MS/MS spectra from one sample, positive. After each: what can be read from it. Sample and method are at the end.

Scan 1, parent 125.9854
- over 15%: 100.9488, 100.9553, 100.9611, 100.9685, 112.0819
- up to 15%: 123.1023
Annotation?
Reads as inorganic or metal-containing ion. Confidence 0.80. tR 565 s.

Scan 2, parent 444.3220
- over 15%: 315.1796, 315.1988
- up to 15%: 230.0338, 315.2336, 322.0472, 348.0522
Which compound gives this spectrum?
Formula candidates: C26H42N3O3+ (score 0.11, explains 72%). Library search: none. tR 15 s.

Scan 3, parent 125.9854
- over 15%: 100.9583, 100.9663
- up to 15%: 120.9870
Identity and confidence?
Reads as inorganic or metal-containing ion. A better scan would help confirm this. Confidence 0.78. tR 568 s.

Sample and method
Species named by the depositors: Environmental
Mass spectrometer: Agilent 6545 LC/Q-TOF
Material: ex vivo human gut microbiome community
Treatment: misoprostol
Title: Drug metabolism by the human gut microbiome
